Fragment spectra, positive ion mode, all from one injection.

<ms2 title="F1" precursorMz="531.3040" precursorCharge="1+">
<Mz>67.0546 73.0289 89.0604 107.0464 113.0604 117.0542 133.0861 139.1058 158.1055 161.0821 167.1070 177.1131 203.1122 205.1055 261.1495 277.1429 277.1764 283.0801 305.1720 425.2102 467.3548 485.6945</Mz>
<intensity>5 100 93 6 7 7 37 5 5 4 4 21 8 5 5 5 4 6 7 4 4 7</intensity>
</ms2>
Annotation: Ion formula probably C23H47O13+. Eluted at 9.4 min.
Peak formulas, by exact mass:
277.1429 C16H21O4+
261.1495 C16H21O3+
177.1131 C8H17O4+
167.1070 C10H15O2+
161.0821 C7H13O4+
133.0861 C6H13O3+
117.0542 C5H9O3+
113.0604 C6H9O2+
89.0604 C4H9O2+
73.0289 C3H5O2+
67.0546 C5H7+
Chance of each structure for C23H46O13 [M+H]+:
O=C(O)CCOCCOCCOCCOCCOCCOCCOCCOCCOCCOCCO, p=0.11
O=COCCOCCOCCOCCOCCOCCOCCOCCOCCOCCOCCO (in silico), p=0.07
COC(=O)COCCOCCOCCOCCOCCOCCOCCOCCOCCOCCO, p=0.06
other, p=0.76

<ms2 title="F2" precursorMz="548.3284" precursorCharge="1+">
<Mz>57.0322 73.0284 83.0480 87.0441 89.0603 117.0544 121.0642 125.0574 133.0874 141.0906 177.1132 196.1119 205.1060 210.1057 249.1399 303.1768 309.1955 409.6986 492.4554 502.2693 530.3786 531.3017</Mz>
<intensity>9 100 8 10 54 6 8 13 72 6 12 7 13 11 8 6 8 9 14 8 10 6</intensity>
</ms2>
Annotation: [M+NH4]+ of C23H46O13; best candidate, uncertain: O=C(O)CCOCCOCCOCCOCCOCCOCCOCCOCCOCCOCCO. Eluted at 9.4 min.
Peak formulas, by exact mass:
531.3017 C23H47O13+
210.1057 C15H14O+•
196.1119 C14H14N+
177.1132 C8H17O4+
141.0906 C8H13O2+
133.0874 C6H13O3+
121.0642 C8H9O+
117.0544 C5H9O3+
89.0603 C4H9O2+
87.0441 C4H7O2+
73.0284 C3H5O2+
Chance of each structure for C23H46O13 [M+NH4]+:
O=C(O)CCOCCOCCOCCOCCOCCOCCOCCOCCOCCOCCO, p=0.68
other, p=0.32

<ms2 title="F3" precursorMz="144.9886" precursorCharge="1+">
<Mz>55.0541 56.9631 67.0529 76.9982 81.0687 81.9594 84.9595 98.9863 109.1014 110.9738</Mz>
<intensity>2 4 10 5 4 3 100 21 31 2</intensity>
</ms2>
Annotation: Reads as inorganic or metal-containing ion. Eluted at 9.4 min.

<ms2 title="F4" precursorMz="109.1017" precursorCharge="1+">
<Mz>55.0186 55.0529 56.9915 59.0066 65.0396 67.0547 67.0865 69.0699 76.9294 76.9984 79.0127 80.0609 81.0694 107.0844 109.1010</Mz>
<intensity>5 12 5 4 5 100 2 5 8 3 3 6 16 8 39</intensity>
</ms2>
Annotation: Ion formula C8H13+; adduct and structure open. A better scan would help confirm this. Eluted at 9.5 min.
Peak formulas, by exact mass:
109.1010 C8H13+ precursor
81.0694 C6H9+
69.0699 C5H9+
67.0547 C5H7+
65.0396 C5H5+

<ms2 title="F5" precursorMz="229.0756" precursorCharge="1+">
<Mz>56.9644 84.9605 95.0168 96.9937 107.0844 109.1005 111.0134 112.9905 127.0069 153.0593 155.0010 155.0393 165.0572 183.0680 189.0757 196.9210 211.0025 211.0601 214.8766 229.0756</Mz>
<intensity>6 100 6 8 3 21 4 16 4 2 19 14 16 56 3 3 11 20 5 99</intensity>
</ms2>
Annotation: Probably not a sample metabolite as such: calcium adduct ion, CaC9H17O4+. Eluted at 9.5 min.

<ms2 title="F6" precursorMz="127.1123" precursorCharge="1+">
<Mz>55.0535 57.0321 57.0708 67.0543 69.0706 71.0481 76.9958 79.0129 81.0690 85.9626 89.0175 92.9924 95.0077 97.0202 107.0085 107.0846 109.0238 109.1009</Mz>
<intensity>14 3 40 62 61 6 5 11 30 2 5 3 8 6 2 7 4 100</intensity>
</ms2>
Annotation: Ion C8H15O+, likely [M+H]+ of C8H14O; structure open. Class: Organooxygen compounds. Eluted at 9.5 min.
Peak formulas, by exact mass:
109.1009 C8H13+
69.0706 C5H9+
67.0543 C5H7+
57.0708 C4H9+
55.0535 C4H7+
Chance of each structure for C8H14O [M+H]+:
sulcatone, CC(=O)CCC=C(C)C, p=0.22
5-Octen-2-one, CCC=CCCC(C)=O, p=0.07
3,3-dimethylcyclohexan-1-one, CC1(C)CCCC(=O)C1, p=0.04
5-Methyl-5-hepten-2-one, CC=C(C)CCC(C)=O, p=0.03
other, p=0.64

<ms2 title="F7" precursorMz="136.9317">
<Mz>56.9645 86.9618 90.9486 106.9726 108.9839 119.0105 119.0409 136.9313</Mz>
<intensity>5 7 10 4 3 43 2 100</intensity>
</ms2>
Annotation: Reads as inorganic or metal-containing ion. A better scan would help confirm this. Eluted at 9.5 min.

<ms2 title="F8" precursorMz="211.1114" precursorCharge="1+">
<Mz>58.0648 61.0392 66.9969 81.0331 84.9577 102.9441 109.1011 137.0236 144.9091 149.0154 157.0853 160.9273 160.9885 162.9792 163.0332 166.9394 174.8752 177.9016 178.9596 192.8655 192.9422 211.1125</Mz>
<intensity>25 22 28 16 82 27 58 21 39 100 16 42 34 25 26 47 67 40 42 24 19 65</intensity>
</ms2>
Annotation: No confident formula. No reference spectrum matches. Eluted at 9.5 min.

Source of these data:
Organism: Mus musculus
Acquired on: 6545 Q-TOF LC/MS
Sample: extract: chloroform-methanol-water (1:3:1); health: ARDS model; material: bronchoalveolar lavage fluid; treatment: LPS ARDS plus IL4 engineered EVs; latitude and longitude as deposited: 40.00 N, 83.02 W
Study: Metadata upload MSV000089900 -GNPS - Untargeted metabolomics of mice BALF (treatment of ARDS with engineered EVs) (POSITIVE mode)
